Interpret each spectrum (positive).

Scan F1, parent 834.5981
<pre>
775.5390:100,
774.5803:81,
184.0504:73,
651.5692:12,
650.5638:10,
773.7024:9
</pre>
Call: Neutral losses: C2H4O2 to 774.5803. Best ion formula, uncertain: C48H85NO8P+. A better scan would help confirm this. RT = 19.9 min

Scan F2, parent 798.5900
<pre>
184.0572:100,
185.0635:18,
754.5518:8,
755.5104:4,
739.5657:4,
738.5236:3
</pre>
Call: Best ion formula, uncertain: C45H83NO8P+. What was isolated is the M+2 isotope of that ion. RT = 19.9 min

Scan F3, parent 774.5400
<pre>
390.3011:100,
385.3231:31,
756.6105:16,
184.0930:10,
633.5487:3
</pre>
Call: Tentatively the lipid PE 40:6 (C45H78NO8P, [M+H-H2O]+). RT = 19.9 min

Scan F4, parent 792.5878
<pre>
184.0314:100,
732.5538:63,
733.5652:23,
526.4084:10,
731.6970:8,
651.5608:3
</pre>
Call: C46H83NO7P+; most likely C46H82NO7P as [M+H]+. No structure assigned. Class: Glycerophospholipids. RT = 20.0 min

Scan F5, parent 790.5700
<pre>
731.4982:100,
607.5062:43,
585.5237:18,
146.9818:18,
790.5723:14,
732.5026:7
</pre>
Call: Neutral losses: C3H9N to 731.4982. Assigned ions: 731.4982 C41H73NaO7P+, 146.9818 C2H5NaO4P+. C44H82NNaO7P+; most likely C44H82NO7P as [M+Na]+. No structure assigned. RT = 20.0 min

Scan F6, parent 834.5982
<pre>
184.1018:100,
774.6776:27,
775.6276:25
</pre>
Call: Ion formula C48H85NO8P+; adduct and structure open. Class: Glycerophospholipids. A better scan would help confirm this. RT = 20.2 min

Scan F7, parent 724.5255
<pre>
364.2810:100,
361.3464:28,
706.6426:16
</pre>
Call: Best ion formula, uncertain: C41H75NO7P+. A better scan would help confirm this. RT = 20.3 min

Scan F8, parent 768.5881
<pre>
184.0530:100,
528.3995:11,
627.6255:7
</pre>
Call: Best ion formula, uncertain: C44H83NO7P+. A better scan would help confirm this. RT = 20.5 min

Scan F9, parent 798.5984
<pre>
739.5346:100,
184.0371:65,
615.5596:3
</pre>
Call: Best ion formula, uncertain: C45H85NO8P+. A better scan would help confirm this. Much of the strong signal is not assigned to this ion. RT = 20.6 min

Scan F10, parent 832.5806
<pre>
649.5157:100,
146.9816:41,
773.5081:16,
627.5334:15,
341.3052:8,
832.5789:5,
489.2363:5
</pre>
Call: Neutral losses: C3H9N to 773.5081. Tentatively the lipid PC 38:4 (C46H84NO8P, [M+Na]+). RT = 20.7 min

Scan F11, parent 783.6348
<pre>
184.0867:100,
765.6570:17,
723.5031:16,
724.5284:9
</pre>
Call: Ion formula C45H88N2O6P+; adduct and structure open. A better scan would help confirm this. RT = 20.8 min

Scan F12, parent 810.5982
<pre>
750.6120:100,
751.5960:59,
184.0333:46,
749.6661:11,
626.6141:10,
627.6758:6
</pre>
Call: C46H85NO8P+; most likely C46H84NO8P as [M+H]+. No structure assigned. Class: Glycerophospholipids. A better scan would help confirm this. RT = 21.0 min

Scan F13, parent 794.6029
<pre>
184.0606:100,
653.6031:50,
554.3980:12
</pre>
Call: Tentatively the lipid PC O-38:5 (C46H84NO7P, [M+H]+). A better scan would help confirm this. RT = 21.1 min

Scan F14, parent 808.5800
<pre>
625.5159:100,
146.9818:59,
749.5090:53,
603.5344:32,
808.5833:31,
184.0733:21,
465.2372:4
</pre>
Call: Neutral losses: C3H9N to 749.5090. Peaks explained: 749.5090 C41H75NaO8P+, 146.9818 C2H5NaO4P+. Best ion formula, uncertain: C44H84NNaO8P+. Class: Glycerophospholipids. RT = 21.2 min

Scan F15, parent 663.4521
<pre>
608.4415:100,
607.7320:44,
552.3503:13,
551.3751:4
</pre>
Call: Ion formula C42H64O4P+; adduct and structure open. A better scan would help confirm this. Much of the strong signal is not assigned to this ion. RT = 21.2 min

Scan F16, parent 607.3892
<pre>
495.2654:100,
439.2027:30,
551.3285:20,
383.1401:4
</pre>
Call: Neutral losses: C4H8 to 551.3285. Fragment formulas: 551.3285 C34H48O4P+, 495.2654 C30H40O4P+, 439.2027 C26H32O4P+. C38H56O4P+; most likely C38H55O4P as [M+H]+. No structure assigned. Class: Organic phosphoric acids and derivatives. RT = 21.3 min.
Chance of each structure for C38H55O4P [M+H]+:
CC(C)(C)c1ccc(OP(=O)(Oc2ccc(C(C)(C)C)cc2C(C)(C)C)Oc2ccc(C(C)(C)C)cc2C(C)(C)C)cc1 (in silico) 0.16
(2-tert-butylphenyl) bis(2,4-ditert-butylphenyl) phosphate, CC(C)(C)c1ccc(OP(=O)(Oc2ccccc2C(C)(C)C)Oc2ccc(C(C)(C)C)cc2C(C)(C)C)c(C(C)(C)C)c1 0.04
not listed 0.80

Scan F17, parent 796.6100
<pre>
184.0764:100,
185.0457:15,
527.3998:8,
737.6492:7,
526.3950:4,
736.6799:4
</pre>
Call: Best ion formula, uncertain: C46H85NO7P+. What was isolated is the M+2 isotope of that ion. RT = 21.6 min

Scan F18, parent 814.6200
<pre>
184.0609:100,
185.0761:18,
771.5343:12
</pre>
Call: Tentatively the lipid PC 38:3 (C46H86NO8P, [M+H]+). What was isolated is the M+2 isotope of that ion. RT = 21.6 min

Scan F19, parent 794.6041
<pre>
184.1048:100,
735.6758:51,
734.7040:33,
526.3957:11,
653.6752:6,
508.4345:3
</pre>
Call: Best ion formula, uncertain: C46H85NO7P+. Much of the strong signal is not assigned to this ion. RT = 21.7 min

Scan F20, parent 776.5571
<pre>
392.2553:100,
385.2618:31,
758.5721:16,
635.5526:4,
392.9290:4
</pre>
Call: C45H79NO7P+; most likely C45H78NO7P as [M+H]+. No structure assigned. Class: Glycerophospholipids. A better scan would help confirm this. RT = 21.7 min

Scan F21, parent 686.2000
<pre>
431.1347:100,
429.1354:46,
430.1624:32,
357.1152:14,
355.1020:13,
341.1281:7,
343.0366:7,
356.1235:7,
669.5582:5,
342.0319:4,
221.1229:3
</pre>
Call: Likely siloxane background ion. A better scan would help confirm this. RT = 21.8 min

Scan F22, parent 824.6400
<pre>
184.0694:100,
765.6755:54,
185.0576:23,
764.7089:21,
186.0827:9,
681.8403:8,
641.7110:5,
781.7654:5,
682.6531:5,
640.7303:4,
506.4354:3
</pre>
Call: Best ion formula, uncertain: C48H89NO7P+. What was isolated is the M+2 isotope of that ion. RT = 21.8 min

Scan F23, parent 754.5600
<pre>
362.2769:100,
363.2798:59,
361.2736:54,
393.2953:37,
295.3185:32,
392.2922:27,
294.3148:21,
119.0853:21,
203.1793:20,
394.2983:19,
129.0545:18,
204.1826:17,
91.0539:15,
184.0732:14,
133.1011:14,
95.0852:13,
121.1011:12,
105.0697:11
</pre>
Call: By mass alone: 133.1011 C10H13+, 129.0545 C6H9O3+, 119.0853 C9H11+, 95.0852 C7H11+, 91.0539 C7H7+. No confident formula. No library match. RT = 21.9 min

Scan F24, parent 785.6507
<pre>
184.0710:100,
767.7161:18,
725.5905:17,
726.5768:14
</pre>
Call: Neutral losses: C3H9N to 726.5768. Best ion formula, uncertain: C45H90N2O6P+. Much of the strong signal is not assigned to this ion. RT = 22.0 min

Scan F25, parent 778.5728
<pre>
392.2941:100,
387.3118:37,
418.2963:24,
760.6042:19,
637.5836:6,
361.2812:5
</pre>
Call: Best ion formula, uncertain: C45H81NO7P+. A better scan would help confirm this. RT = 22.0 min

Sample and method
Instrument: LTQ Velos ETD
Run type: pooled QC
Method: LC-MS/MS lipidomics, positive mode
Dataset: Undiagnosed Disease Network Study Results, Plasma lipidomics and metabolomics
